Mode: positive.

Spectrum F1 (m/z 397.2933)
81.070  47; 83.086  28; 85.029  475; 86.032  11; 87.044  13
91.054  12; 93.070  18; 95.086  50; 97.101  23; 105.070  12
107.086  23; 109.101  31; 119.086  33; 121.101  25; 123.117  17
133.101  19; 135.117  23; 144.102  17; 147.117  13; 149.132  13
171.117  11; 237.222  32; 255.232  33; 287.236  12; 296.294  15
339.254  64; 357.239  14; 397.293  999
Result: Low-mass fragments fit 119.086 C9H11+, 109.101 C8H13+, 95.086 C7H11+, 85.029 C4H5O2+, 83.086 C6H11+, 81.070 C6H9+. Ranked ion formulas (unconfirmed): C23H41O5+ (90% of fragment height). Eluted at 6.9 min.

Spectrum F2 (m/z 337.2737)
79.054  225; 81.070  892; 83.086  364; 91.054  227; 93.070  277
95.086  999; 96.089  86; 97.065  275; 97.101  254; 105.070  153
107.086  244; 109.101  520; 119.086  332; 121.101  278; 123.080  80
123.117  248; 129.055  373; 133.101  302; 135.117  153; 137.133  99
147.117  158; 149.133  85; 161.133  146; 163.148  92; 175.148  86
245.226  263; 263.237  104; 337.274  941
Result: A weak lead: MG 18:2, C21H38O4, [M+H-H2O]+. Eluted at 7.0 min.
Peak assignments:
79.054 C6H7+
81.070 C6H9+
83.086 C6H11+
91.054 C7H7+
93.070 C7H9+
95.086 C7H11+
97.065 C6H9O+
97.101 C7H13+
105.070 C8H9+
107.086 C8H11+
109.101 C8H13+
119.086 C9H11+
123.080 C8H11O+
129.055 C6H9O3+
133.101 C10H13+
137.133 C10H17+
147.117 C11H15+ loss of C10H22O3
161.133 C12H17+ loss of C9H20O3
163.148 C12H19+ loss of C9H18O3
175.148 C13H19+ loss of C8H18O3
245.226 C18H29+ loss of C3H8O3
263.237 C18H31O+ loss of C3H6O2
337.274 C21H37O3+ (precursor)

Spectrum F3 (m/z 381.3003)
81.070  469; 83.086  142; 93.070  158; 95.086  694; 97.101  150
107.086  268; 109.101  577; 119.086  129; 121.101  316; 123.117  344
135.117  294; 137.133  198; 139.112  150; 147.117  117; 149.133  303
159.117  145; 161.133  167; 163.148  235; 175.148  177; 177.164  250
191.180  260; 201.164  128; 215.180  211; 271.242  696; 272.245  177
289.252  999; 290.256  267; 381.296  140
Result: Likely formula C23H40O4 ([M+H]+, ion C23H41O4+). Eluted at 7.0 min.
Peak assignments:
81.070 C6H9+
83.086 C6H11+
93.070 C7H9+
95.086 C7H11+
97.101 C7H13+
107.086 C8H11+
109.101 C8H13+
119.086 C9H11+
137.133 C10H17+
139.112 C9H15O+
147.117 C11H15+
159.117 C12H15+
161.133 C12H17+
163.148 C12H19+
175.148 C13H19+
177.164 C13H21+
191.180 C14H23+ loss of C9H18O4
201.164 C15H21+ loss of C8H20O4
271.242 C20H31+ loss of C3H10O4
289.252 C20H33O+ loss of C3H8O3
381.296 C23H41O4+ (precursor)

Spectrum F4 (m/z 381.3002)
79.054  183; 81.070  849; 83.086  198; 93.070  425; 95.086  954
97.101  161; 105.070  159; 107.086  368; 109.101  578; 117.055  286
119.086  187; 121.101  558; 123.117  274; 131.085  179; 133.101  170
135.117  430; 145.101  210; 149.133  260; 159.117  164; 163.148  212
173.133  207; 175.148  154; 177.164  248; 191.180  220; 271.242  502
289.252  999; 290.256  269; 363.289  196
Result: Likely formula C23H40O4 ([M+H]+, ion C23H41O4+). Likely class: Glycerolipids. Eluted at 7.1 min.
Peak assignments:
79.054 C6H7+
81.070 C6H9+
83.086 C6H11+
93.070 C7H9+
95.086 C7H11+
97.101 C7H13+
105.070 C8H9+
107.086 C8H11+
109.101 C8H13+
117.055 C5H9O3+
119.086 C9H11+
131.085 C10H11+
133.101 C10H13+
145.101 C11H13+
159.117 C12H15+
163.148 C12H19+
173.133 C13H17+
175.148 C13H19+
177.164 C13H21+
191.180 C14H23+ loss of C9H18O4
271.242 C20H31+ loss of C3H10O4
289.252 C20H33O+ loss of C3H8O3
363.289 C23H39O3+ loss of H2O

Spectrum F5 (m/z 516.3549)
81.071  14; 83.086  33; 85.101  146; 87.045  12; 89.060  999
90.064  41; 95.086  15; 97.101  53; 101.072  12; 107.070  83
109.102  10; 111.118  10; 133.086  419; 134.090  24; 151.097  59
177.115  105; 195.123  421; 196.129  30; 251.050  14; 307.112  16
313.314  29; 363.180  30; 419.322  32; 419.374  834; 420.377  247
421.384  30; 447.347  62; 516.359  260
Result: Tentatively CCCCCCCCCCCCCCCCOCCOCCOCCOCCOS(=O)(=O)O or a related isomer (C24H50O8S, [M+NH4]+). Likely class: Organic sulfuric acids and derivatives. Eluted at 7.0 min.
Structure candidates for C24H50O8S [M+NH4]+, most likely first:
CCCCCCCCCCCCCCCCOCCOCCOCCOCCOS(=O)(=O)O, p=0.60
other, p=0.40
Peak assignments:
85.101 C6H13+
89.060 C4H9O2+
97.101 C7H13+
107.070 C4H11O3+
133.086 C6H13O3+
151.097 C6H15O4+
177.115 C11H15NO+•
195.123 C8H19O5+
419.374 C24H51O5+ loss of H3NO3S
516.359 C24H54NO8S+ (precursor)

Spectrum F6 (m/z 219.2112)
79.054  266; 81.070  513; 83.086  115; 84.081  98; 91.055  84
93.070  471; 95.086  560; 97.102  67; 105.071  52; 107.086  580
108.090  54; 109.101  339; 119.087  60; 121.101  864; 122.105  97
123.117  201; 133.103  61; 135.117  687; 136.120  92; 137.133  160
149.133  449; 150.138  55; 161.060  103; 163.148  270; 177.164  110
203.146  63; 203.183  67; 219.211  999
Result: Mass differences fit C3H6 to 177.164, C4H8 to 163.148. Low-mass fragments fit 163.148 C12H19+, 137.133 C10H17+, 109.101 C8H13+, 107.086 C8H11+, 95.086 C7H11+, 93.070 C7H9+, 91.055 C7H7+, 83.086 C6H11+, 81.070 C6H9+, 79.054 C6H7+. Eluted at 7.1 min.

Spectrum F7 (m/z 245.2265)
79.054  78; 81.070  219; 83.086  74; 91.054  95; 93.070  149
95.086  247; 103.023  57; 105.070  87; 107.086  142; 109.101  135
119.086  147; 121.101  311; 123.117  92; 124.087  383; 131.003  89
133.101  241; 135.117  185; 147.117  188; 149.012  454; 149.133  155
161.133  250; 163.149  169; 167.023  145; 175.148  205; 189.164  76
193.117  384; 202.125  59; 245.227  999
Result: Ion formula C18H29+; adduct and structure open. May be an in-source fragment. Eluted at 6.8 min.
Peak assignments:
79.054 C6H7+ loss of C12H22
81.070 C6H9+ loss of C12H20
83.086 C6H11+ loss of C12H18
91.054 C7H7+ loss of C11H22
93.070 C7H9+ loss of C11H20
95.086 C7H11+ loss of C11H18
105.070 C8H9+ loss of C10H20
107.086 C8H11+ loss of C10H18
109.101 C8H13+ loss of C10H16
119.086 C9H11+ loss of C9H18
133.101 C10H13+ loss of C8H16
147.117 C11H15+ loss of C7H14
161.133 C12H17+ loss of C6H12
163.149 C12H19+ loss of C6H10
175.148 C13H19+ loss of C5H10
189.164 C14H21+ loss of C4H8
245.227 C18H29+ (precursor)

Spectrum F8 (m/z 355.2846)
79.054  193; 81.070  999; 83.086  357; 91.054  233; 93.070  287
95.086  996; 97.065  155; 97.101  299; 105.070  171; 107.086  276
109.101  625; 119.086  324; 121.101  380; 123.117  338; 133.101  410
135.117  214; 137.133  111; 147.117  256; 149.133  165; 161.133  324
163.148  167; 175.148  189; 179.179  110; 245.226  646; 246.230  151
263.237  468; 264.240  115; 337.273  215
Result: Likely formula C21H38O4 ([M+H]+, ion C21H39O4+). Eluted at 7.0 min.
Peak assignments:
79.054 C6H7+
81.070 C6H9+
83.086 C6H11+
91.054 C7H7+
93.070 C7H9+
95.086 C7H11+
97.065 C6H9O+
97.101 C7H13+
105.070 C8H9+
107.086 C8H11+
109.101 C8H13+
119.086 C9H11+
133.101 C10H13+
137.133 C10H17+
147.117 C11H15+
161.133 C12H17+ loss of C9H22O4
163.148 C12H19+ loss of C9H20O4
175.148 C13H19+ loss of C8H20O4
179.179 C13H23+ loss of C8H16O4
245.226 C18H29+ loss of C3H10O4
263.237 C18H31O+ loss of C3H8O3
337.273 C21H37O3+ loss of H2O

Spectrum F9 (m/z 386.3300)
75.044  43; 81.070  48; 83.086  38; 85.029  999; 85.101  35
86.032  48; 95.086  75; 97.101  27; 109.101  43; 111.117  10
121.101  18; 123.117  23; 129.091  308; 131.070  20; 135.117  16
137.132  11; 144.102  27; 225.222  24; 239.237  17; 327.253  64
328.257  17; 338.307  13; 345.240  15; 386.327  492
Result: Low-mass fragments fit 95.086 C7H11+, 85.029 C4H5O2+. Eluted at 6.8 min.

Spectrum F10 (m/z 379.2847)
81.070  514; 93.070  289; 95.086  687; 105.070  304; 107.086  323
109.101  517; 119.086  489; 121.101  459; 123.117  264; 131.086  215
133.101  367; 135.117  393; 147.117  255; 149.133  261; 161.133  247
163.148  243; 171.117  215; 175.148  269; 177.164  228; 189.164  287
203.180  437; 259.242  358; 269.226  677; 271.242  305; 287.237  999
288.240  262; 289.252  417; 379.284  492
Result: Likely formula C23H38O4 ([M+H]+, ion C23H39O4+). Eluted at 6.9 min.
Peak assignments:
81.070 C6H9+
93.070 C7H9+
95.086 C7H11+
105.070 C8H9+
107.086 C8H11+
109.101 C8H13+
119.086 C9H11+
131.086 C10H11+
133.101 C10H13+
147.117 C11H15+
161.133 C12H17+
163.148 C12H19+
171.117 C13H15+
175.148 C13H19+
177.164 C13H21+
189.164 C14H21+ loss of C9H18O4
203.180 C15H23+ loss of C8H16O4
259.242 C19H31+ loss of C4H8O4
269.226 C20H29+ loss of C3H10O4
271.242 C20H31+ loss of C3H8O4
287.237 C20H31O+ loss of C3H8O3
289.252 C20H33O+ loss of C3H6O3
379.284 C23H39O4+ (precursor)

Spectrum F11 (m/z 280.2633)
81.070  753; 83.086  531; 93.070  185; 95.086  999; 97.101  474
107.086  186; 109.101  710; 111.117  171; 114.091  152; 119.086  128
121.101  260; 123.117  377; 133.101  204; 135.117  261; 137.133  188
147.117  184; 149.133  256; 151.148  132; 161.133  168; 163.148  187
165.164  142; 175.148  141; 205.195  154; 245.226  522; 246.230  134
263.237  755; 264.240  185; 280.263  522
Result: Likely the lipid FA 18:2 amide (C18H33NO, [M+H]+). Eluted at 6.9 min.
Peak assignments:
81.070 C6H9+ loss of C12H25NO
83.086 C6H11+ loss of C12H23NO
93.070 C7H9+ loss of C11H25NO
95.086 C7H11+ loss of C11H23NO
97.101 C7H13+ loss of C11H21NO
107.086 C8H11+ loss of C10H23NO
109.101 C8H13+ loss of C10H21NO
111.117 C8H15+ loss of C10H19NO
114.091 C6H12NO+ loss of C12H22
119.086 C9H11+ loss of C9H23NO
133.101 C10H13+ loss of C8H21NO
137.133 C10H17+ loss of C8H17NO
147.117 C11H15+ loss of C7H19NO
151.148 C11H19+ loss of C7H15NO
163.148 C12H19+ loss of C6H15NO
165.164 C12H21+ loss of C6H13NO
205.195 C15H25+ loss of C3H9NO
245.226 C18H29+ loss of H2O + NH3
263.237 C18H31O+ loss of NH3
280.263 C18H34NO+ (precursor)

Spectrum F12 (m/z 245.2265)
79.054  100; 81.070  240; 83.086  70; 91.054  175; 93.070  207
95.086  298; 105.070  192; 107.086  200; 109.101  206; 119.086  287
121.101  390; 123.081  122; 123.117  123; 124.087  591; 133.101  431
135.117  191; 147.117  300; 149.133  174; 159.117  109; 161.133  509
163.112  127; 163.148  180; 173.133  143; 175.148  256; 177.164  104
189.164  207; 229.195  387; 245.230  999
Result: Mass differences fit C4H8 to 189.164, C5H8 to 177.164. Low-mass fragments fit 173.133 C13H17+, 163.148 C12H19+, 161.133 C12H17+, 159.117 C12H15+, 147.117 C11H15+, 133.101 C10H13+, 119.086 C9H11+, 109.101 C8H13+, 107.086 C8H11+, 105.070 C8H9+, 95.086 C7H11+, 93.070 C7H9+, 91.054 C7H7+, 83.086 C6H11+, 81.070 C6H9+, 79.054 C6H7+. Commonly read as 91.054 (benzyl or tropylium), though other structures fit. Eluted at 7.0 min.

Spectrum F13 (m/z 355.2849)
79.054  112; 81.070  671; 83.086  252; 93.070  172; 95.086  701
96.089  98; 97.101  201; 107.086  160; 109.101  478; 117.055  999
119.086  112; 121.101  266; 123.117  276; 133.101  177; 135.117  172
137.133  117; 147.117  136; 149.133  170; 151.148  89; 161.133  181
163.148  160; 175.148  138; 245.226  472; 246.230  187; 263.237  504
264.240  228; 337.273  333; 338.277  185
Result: Likely formula C21H38O4 ([M+H]+, ion C21H39O4+). Eluted at 6.8 min.
Peak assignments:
79.054 C6H7+
81.070 C6H9+
83.086 C6H11+
93.070 C7H9+
95.086 C7H11+
97.101 C7H13+
107.086 C8H11+
109.101 C8H13+
117.055 C5H9O3+
119.086 C9H11+
133.101 C10H13+
137.133 C10H17+
147.117 C11H15+
151.148 C11H19+
161.133 C12H17+ loss of C9H22O4
163.148 C12H19+ loss of C9H20O4
175.148 C13H19+ loss of C8H20O4
245.226 C18H29+ loss of C3H10O4
263.237 C18H31O+ loss of C3H8O3
337.273 C21H37O3+ loss of H2O

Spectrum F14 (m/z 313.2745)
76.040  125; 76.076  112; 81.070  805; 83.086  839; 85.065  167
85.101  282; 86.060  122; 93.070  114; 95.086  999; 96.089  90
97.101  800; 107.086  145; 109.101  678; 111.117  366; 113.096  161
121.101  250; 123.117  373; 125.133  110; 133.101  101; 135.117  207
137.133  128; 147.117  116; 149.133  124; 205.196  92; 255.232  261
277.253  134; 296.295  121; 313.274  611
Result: Likely formula C19H36O3 ([M+H]+, ion C19H37O3+). Likely class: Fatty Acyls. Eluted at 6.9 min.
Peak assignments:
81.070 C6H9+
83.086 C6H11+
85.065 C5H9O+
85.101 C6H13+
93.070 C7H9+
95.086 C7H11+
97.101 C7H13+
107.086 C8H11+
109.101 C8H13+
111.117 C8H15+
113.096 C7H13O+
125.133 C9H17+ loss of C10H20O3
133.101 C10H13+ loss of C9H24O3
137.133 C10H17+ loss of C9H20O3
147.117 C11H15+ loss of C8H22O3
255.232 C16H31O2+ loss of C3H6O
277.253 C19H33O+ loss of 2 H2O
313.274 C19H37O3+ (precursor)

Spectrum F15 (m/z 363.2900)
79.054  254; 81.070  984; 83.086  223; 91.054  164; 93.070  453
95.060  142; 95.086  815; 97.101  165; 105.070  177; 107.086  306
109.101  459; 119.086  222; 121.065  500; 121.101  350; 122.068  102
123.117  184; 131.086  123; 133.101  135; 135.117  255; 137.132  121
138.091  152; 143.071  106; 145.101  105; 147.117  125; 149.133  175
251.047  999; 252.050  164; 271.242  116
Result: Low-mass fragments fit 147.117 C11H15+, 145.101 C11H13+, 143.071 C7H11O3+, 138.091 C8H12NO+, 137.132 C10H17+, 133.101 C10H13+, 131.086 C10H11+, 119.086 C9H11+, 109.101 C8H13+, 107.086 C8H11+, 105.070 C8H9+, 97.101 C7H13+, 95.086 C7H11+, 95.060 C5H7N2+, 93.070 C7H9+, 91.054 C7H7+, 83.086 C6H11+, 81.070 C6H9+, 79.054 C6H7+. Commonly read as 91.054 (benzyl or tropylium), though other structures fit. Eluted at 7.0 min.

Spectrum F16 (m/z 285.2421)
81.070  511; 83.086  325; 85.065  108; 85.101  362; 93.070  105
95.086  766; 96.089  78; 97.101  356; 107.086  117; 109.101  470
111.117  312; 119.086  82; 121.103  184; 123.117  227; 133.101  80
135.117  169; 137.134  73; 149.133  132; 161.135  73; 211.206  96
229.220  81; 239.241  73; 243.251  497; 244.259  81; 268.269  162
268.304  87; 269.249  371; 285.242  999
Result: A weak lead: MG 14:0, C17H34O4, [M+H-H2O]+. Eluted at 6.8 min.
Peak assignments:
81.070 C6H9+
83.086 C6H11+
85.065 C5H9O+
85.101 C6H13+
93.070 C7H9+ loss of C10H24O3
95.086 C7H11+ loss of C10H22O3
97.101 C7H13+ loss of C10H20O3
107.086 C8H11+ loss of C9H22O3
109.101 C8H13+ loss of C9H20O3
111.117 C8H15+ loss of C9H18O3
119.086 C9H11+ loss of C8H22O3
133.101 C10H13+ loss of C7H20O3
211.206 C14H27O+ loss of C3H6O2
285.242 C17H33O3+ (precursor)

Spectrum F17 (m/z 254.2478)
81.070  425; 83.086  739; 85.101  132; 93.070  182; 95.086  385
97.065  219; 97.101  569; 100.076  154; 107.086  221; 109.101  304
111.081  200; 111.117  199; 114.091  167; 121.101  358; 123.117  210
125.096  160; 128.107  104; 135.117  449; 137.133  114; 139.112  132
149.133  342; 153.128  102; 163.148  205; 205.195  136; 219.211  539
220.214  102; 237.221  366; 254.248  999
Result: Likely formula C16H31NO ([M+H]+, ion C16H32NO+). Eluted at 6.7 min.
Peak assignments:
81.070 C6H9+ loss of C10H23NO
83.086 C6H11+ loss of C10H21NO
85.101 C6H13+ loss of C10H19NO
93.070 C7H9+ loss of C9H23NO
95.086 C7H11+ loss of C9H21NO
97.065 C6H9O+ loss of C10H23N
97.101 C7H13+ loss of C9H19NO
100.076 C5H10NO+ loss of C11H22
107.086 C8H11+ loss of C8H21NO
109.101 C8H13+ loss of C8H19NO
111.081 C7H11O+ loss of C9H21N
111.117 C8H15+ loss of C8H17NO
114.091 C6H12NO+ loss of C10H20
125.096 C8H13O+ loss of C8H19N
128.107 C7H14NO+ loss of C9H18
137.133 C10H17+ loss of C6H15NO
139.112 C9H15O+ loss of C7H17N
153.128 C10H17O+ loss of C6H15N
205.195 C15H25+ loss of CH7NO
219.211 C16H27+ loss of H2O + NH3
237.221 C16H29O+ loss of NH3
254.248 C16H32NO+ (precursor)

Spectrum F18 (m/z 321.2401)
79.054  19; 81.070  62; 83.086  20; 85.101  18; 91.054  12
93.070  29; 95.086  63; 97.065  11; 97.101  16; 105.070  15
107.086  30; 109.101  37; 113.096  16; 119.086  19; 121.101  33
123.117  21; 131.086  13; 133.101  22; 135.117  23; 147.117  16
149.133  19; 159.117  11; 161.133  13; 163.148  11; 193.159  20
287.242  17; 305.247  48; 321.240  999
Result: Best ion formula, uncertain: C18H34NaO3+. Eluted at 6.7 min.
Peak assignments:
79.054 C6H7+
81.070 C6H9+
83.086 C6H11+
85.101 C6H13+
91.054 C7H7+
93.070 C7H9+
95.086 C7H11+
97.065 C6H9O+
97.101 C7H13+
105.070 C8H9+
107.086 C8H11+
109.101 C8H13+
113.096 C7H13O+
119.086 C9H11+
131.086 C10H11+ loss of C8H23NaO3
133.101 C10H13+ loss of C8H21NaO3
147.117 C11H15+ loss of C7H19NaO3
159.117 C12H15+ loss of C6H19NaO3
161.133 C12H17+ loss of C6H17NaO3
163.148 C12H19+ loss of C6H15NaO3
193.159 C13H21O+ loss of C5H13NaO2
321.240 C18H34NaO3+ (precursor)

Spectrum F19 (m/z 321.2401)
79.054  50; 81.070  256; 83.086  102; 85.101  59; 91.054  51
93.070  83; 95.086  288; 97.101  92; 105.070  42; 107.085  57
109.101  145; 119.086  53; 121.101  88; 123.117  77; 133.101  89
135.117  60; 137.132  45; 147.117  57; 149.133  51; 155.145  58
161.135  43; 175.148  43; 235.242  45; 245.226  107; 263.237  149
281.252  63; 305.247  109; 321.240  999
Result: Likely formula C18H34O3 ([M+Na]+, ion C18H34NaO3+). This ion alone may not settle the call. Eluted at 6.9 min.
Peak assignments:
79.054 C6H7+
81.070 C6H9+
83.086 C6H11+
85.101 C6H13+
91.054 C7H7+
93.070 C7H9+
95.086 C7H11+
97.101 C7H13+
105.070 C8H9+
107.085 C8H11+
109.101 C8H13+
119.086 C9H11+
133.101 C10H13+ loss of C8H21NaO3
137.132 C10H17+ loss of C8H17NaO3
147.117 C11H15+ loss of C7H19NaO3
175.148 C13H19+ loss of C5H15NaO3
235.242 C17H31+ loss of CH3NaO3
245.226 C18H29+ loss of H5NaO3
263.237 C18H31O+ loss of H3NaO2
321.240 C18H34NaO3+ (precursor)

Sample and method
Listed for the study as a whole: Homo sapiens, Propionibacterium acnes
Instrument: Q Exactive
Study design: Hair follicle extracts were analysed to detect propimycin, a cyclic peptide potentially produced by Propionibacterium acnes in skin pores. Untargeted LC-MS was combined with targeted analysis. Samples include patient follicle extracts, colony samples, blanks and standards.
Preparation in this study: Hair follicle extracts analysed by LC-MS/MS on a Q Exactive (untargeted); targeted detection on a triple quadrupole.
Material: hair follicle extract
Data set: hair follicles propimycin detection
Tags: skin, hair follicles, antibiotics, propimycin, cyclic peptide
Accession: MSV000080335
